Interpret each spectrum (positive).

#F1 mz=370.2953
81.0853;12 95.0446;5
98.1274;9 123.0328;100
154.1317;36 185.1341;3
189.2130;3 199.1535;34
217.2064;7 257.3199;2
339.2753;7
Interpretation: Best ion formula, uncertain: C21H40NO4+. A better scan would help confirm this. Eluted at 0.0 min.

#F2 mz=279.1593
93.0085;5 95.8940;5
128.9533;6 149.0230;100[C8H5O3+ (C8H18O lost)]
149.0722;6 176.9162;6
194.1202;5 196.9258;7
198.8960;8 220.8843;6
220.9702;34 252.1229;6
Interpretation: Likely formula C16H22O4 ([M+H]+, ion C16H23O4+). Likely class: Benzene and substituted derivatives. A better scan would help confirm this. (p = 0.76). Eluted at 0.1 min.
Structure candidates for C16H22O4 [M+H]+, most likely first: Dibutyl phthalate, CCCCOC(=O)c1ccccc1C(=O)OCCCC: 0.30; Diisobutyl phthalate, CC(C)COC(=O)c1ccccc1C(=O)OCC(C)C: 0.06; MEHP, CCCCC(CC)COC(=O)c1ccccc1C(=O)O: 0.04; Octyl hydrogen phthalate, CCCCCCCCOC(=O)c1ccccc1C(=O)O: 0.04; none of these: 0.56

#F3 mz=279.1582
124.1481;4 137.0803;3
142.1329;4 149.0229;100[C8H5O3+ (C8H18O lost)]
158.9040;7 162.9311;4
195.1769;4 196.9258;6
198.8953;4 220.8862;9
220.9700;30 274.7661;4
Interpretation: Likely formula C16H22O4 ([M+H]+, ion C16H23O4+). (p = 0.93). Eluted at 0.5 min.
Structure candidates for C16H22O4 [M+H]+, most likely first: Dibutyl phthalate, CCCCOC(=O)c1ccccc1C(=O)OCCCC: 0.30; Diisobutyl phthalate, CC(C)COC(=O)c1ccccc1C(=O)OCC(C)C: 0.11; MEHP, CCCCC(CC)COC(=O)c1ccccc1C(=O)O: 0.08; Octyl hydrogen phthalate, CCCCCCCCOC(=O)c1ccccc1C(=O)O: 0.05; none of these: 0.46

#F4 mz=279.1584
104.0837;4 149.0229;100[C8H5O3+ (C8H18O lost)]
158.9047;5 173.9237;4
195.9440;3 196.9263;10
198.8947;6 202.1744;4
216.8439;4 220.1328;3
220.8883;6 220.9701;30
Interpretation: Best ion formula, uncertain: C16H23O4+. A better scan would help confirm this. (p = 0.85). Eluted at 0.7 min.
Structure candidates for C16H22O4 [M+H]+, most likely first: Dibutyl phthalate, CCCCOC(=O)c1ccccc1C(=O)OCCCC: 0.22; Diisobutyl phthalate, CC(C)COC(=O)c1ccccc1C(=O)OCC(C)C: 0.06; Octyl hydrogen phthalate, CCCCCCCCOC(=O)c1ccccc1C(=O)O: 0.05; none of these: 0.67

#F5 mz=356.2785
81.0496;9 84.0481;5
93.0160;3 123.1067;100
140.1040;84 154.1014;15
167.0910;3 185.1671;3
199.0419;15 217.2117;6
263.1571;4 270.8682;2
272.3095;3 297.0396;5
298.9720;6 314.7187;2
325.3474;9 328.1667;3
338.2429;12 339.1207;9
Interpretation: Best ion formula, uncertain: C20H38NO4+. A better scan would help confirm this. Much of the strong signal is not assigned to this ion. Eluted at 0.9 min.

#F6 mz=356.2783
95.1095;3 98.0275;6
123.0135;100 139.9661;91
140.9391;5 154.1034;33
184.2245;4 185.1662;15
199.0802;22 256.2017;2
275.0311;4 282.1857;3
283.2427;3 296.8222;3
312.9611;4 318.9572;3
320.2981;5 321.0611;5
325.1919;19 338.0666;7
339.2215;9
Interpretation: Best ion formula, uncertain: C20H38NO4+. A better scan would help confirm this. Much of the strong signal is not assigned to this ion. Eluted at 1.1 min.

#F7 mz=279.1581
120.8815;4 149.0230;100[C8H5O3+ (C8H18O lost)]
154.1790;3 158.9039;4
196.9273;6 220.8879;4
220.9702;22
Interpretation: Likely formula C16H22O4 ([M+H]+, ion C16H23O4+). Likely class: Benzene and substituted derivatives. (p = 0.95). Eluted at 1.1 min.
Structure candidates for C16H22O4 [M+H]+, most likely first: Dibutyl phthalate, CCCCOC(=O)c1ccccc1C(=O)OCCCC: 0.30; Diisobutyl phthalate, CC(C)COC(=O)c1ccccc1C(=O)OCC(C)C: 0.11; MEHP, CCCCC(CC)COC(=O)c1ccccc1C(=O)O: 0.08; Octyl hydrogen phthalate, CCCCCCCCOC(=O)c1ccccc1C(=O)O: 0.05; none of these: 0.46

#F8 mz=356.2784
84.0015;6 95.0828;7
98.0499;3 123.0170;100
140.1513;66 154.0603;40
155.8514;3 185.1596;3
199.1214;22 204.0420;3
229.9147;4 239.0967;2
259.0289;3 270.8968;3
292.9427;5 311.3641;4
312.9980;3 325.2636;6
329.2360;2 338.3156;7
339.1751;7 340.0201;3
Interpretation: Best ion formula, uncertain: C20H38NO4+. A better scan would help confirm this. Much of the strong signal is not assigned to this ion. Eluted at 1.3 min.

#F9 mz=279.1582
104.0500;4 128.0424;3
149.0231;100[C8H5O3+ (C8H18O lost)] 150.8979;3
158.9029;7 196.9254;8
218.9334;5 220.8869;7
220.9704;25 252.9293;6
260.8495;4
Interpretation: Likely formula C16H22O4 ([M+H]+, ion C16H23O4+). A better scan would help confirm this. (p = 0.86). Eluted at 1.3 min.
Structure candidates for C16H22O4 [M+H]+, most likely first: Dibutyl phthalate, CCCCOC(=O)c1ccccc1C(=O)OCCCC: 0.30; Diisobutyl phthalate, CC(C)COC(=O)c1ccccc1C(=O)OCC(C)C: 0.07; MEHP, CCCCC(CC)COC(=O)c1ccccc1C(=O)O: 0.04; Octyl hydrogen phthalate, CCCCCCCCOC(=O)c1ccccc1C(=O)O: 0.04; none of these: 0.55

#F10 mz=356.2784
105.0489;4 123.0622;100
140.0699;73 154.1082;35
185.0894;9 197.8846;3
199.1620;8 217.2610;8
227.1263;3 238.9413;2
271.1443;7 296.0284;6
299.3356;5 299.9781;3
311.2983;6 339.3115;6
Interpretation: Best ion formula, uncertain: C20H38NO4+. A better scan would help confirm this. Eluted at 1.5 min.

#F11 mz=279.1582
90.8734;3 97.9164;3
104.9911;4 149.0229;100[C8H5O3+ (C8H18O lost)]
162.9304;3 196.9264;7
206.7788;3 218.9391;3
220.8863;6 220.9704;22
232.1260;3 262.0735;3
Interpretation: Likely formula C16H22O4 ([M+H]+, ion C16H23O4+). Likely class: Benzene and substituted derivatives. A better scan would help confirm this. (p = 0.77). Eluted at 1.5 min.
Structure candidates for C16H22O4 [M+H]+, most likely first: Octyl hydrogen phthalate, CCCCCCCCOC(=O)c1ccccc1C(=O)O: 0.22; Dibutyl phthalate, CCCCOC(=O)c1ccccc1C(=O)OCCCC: 0.06; Diisobutyl phthalate, CC(C)COC(=O)c1ccccc1C(=O)OCC(C)C: 0.06; none of these: 0.66

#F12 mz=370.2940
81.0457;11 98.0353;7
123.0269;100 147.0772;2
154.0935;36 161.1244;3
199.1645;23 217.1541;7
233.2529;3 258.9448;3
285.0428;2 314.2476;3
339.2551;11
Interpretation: Best ion formula, uncertain: C21H40NO4+. A better scan would help confirm this. Much of the strong signal is not assigned to this ion. Eluted at 1.6 min.

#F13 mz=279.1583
102.0544;2 149.0231;100[C8H5O3+ (C8H18O lost)]
152.8381;3 162.9289;4
196.9258;7 220.8866;5
220.9705;26 252.9291;4
Interpretation: Likely formula C16H22O4 ([M+H]+, ion C16H23O4+). Likely class: Benzene and substituted derivatives. (p = 0.95). Eluted at 1.7 min.
Structure candidates for C16H22O4 [M+H]+, most likely first: Dibutyl phthalate, CCCCOC(=O)c1ccccc1C(=O)OCCCC: 0.30; Diisobutyl phthalate, CC(C)COC(=O)c1ccccc1C(=O)OCC(C)C: 0.11; MEHP, CCCCC(CC)COC(=O)c1ccccc1C(=O)O: 0.08; Octyl hydrogen phthalate, CCCCCCCCOC(=O)c1ccccc1C(=O)O: 0.05; none of these: 0.46

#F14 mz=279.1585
149.0230;100[C8H5O3+ (C8H18O lost)] 158.9033;4
174.9827;3 196.9258;8
218.9341;7 220.9701;26
222.9116;3 256.7521;4
Interpretation: Likely formula C16H22O4 ([M+H]+, ion C16H23O4+). Likely class: Benzene and substituted derivatives. (p = 0.95). Eluted at 1.9 min.
Structure candidates for C16H22O4 [M+H]+, most likely first: Dibutyl phthalate, CCCCOC(=O)c1ccccc1C(=O)OCCCC: 0.30; Diisobutyl phthalate, CC(C)COC(=O)c1ccccc1C(=O)OCC(C)C: 0.11; MEHP, CCCCC(CC)COC(=O)c1ccccc1C(=O)O: 0.08; Octyl hydrogen phthalate, CCCCCCCCOC(=O)c1ccccc1C(=O)O: 0.05; none of these: 0.46

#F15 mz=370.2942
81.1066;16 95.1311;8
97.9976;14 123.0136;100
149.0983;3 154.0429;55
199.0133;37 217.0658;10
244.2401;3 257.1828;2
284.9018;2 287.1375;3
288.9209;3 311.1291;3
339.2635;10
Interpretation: Best ion formula, uncertain: C21H40NO4+. A better scan would help confirm this. Much of the strong signal is not assigned to this ion. Eluted at 2.0 min.

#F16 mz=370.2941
81.1094;9 95.1083;3
98.1316;11 109.1405;2
120.9481;2 123.0437;100[C7H7O2+]
154.1481;53 161.1987;3
199.1089;28 217.2151;9[C13H29O2+ (C8H11NO2 lost)]
287.6827;2 314.2747;2
339.3105;7 353.1609;3
362.3464;4
Interpretation: Best ion formula, uncertain: C21H40NO4+. (p = 0.80). Eluted at 2.2 min.

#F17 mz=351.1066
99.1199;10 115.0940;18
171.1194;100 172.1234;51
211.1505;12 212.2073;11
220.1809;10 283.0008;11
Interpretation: Tentative formulas, best first: C18H23O3S2+ (score 0.08, explains 54%). Eluted at 2.3 min.

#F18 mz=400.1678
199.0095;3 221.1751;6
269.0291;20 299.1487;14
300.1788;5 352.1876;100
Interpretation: Ion formula C21H26N3O3S+; adduct and structure open. A better scan would help confirm this. Eluted at 3.0 min.

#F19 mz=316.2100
102.0911;4[C5H12NO+] 123.1167;2[C9H15+ (C7H15NO5 lost)]
159.0651;2[C7H11O4+ (C9H19NO lost)] 176.0916;11[C7H14NO4+ (C9H16O lost)]
184.1693;1 216.1228;38[C10H18NO4+ (C6H12O lost)]
256.1625;1 257.1753;2
260.1490;2[C12H22NO5+ (C4H8 lost)] 316.2114;100[C16H30NO5+ (precursor)]
Interpretation: [M+H]+ of C16H29NO5; best candidate, uncertain: COC(=O)CCC(=O)OCCN1C(C)(C)CC(O)CC1(C)C. (p = 0.64). Eluted at 3.1 min.
Structure candidates for C16H29NO5 [M+H]+, most likely first: COC(=O)CCC(=O)OCCN1C(C)(C)CC(O)CC1(C)C: 0.64; C=C(CC(=O)OC)OOCCN1C(C)(C)CC(O)CC1(C)C: 0.06; COC(=O)CCC(=O)OCCN1C(C)(C)CCC(O)C1(C)C: 0.03; none of these: 0.27

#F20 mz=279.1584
95.0854;5[C7H11+ (C9H12O4 lost)] 102.9652;3
109.1013;5[C8H13+ (C8H10O4 lost)] 149.0230;100[C8H5O3+ (C8H18O lost)]
156.0307;3 170.9101;3
188.0775;3 196.9261;5
220.9702;13 225.9164;4
243.1028;3 261.2202;7
279.1547;12
Interpretation: Likely formula C16H22O4 ([M+H]+, ion C16H23O4+). Likely class: Benzene and substituted derivatives. (p = 0.94). Eluted at 3.2 min.
Structure candidates for C16H22O4 [M+H]+, most likely first: Dibutyl phthalate, CCCCOC(=O)c1ccccc1C(=O)OCCCC: 0.30; Diisobutyl phthalate, CC(C)COC(=O)c1ccccc1C(=O)OCC(C)C: 0.11; MEHP, CCCCC(CC)COC(=O)c1ccccc1C(=O)O: 0.08; Octyl hydrogen phthalate, CCCCCCCCOC(=O)c1ccccc1C(=O)O: 0.05; none of these: 0.46

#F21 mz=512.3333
104.1066;33[C5H14NO+] 184.0730;100[C5H15NO4P+]
494.3229;10[C24H49NO7P+ (H2O lost)] 512.3339;33[C24H51NO8P+ (precursor)]
Interpretation: Tentatively the lipid LPC 16:0;O (C24H50NO8P, [M+H]+). (p = 0.99). Eluted at 3.6 min.

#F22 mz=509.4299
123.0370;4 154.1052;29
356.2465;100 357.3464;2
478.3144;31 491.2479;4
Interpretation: Best ion formula, uncertain: C30H57N2O4+. A better scan would help confirm this. Much of the strong signal is not assigned to this ion. Eluted at 3.6 min.

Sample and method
Mass spectrometer: LTQ Velos ETD
Method: LC-MS/MS lipidomics, positive mode
Run type: pooled QC
Project: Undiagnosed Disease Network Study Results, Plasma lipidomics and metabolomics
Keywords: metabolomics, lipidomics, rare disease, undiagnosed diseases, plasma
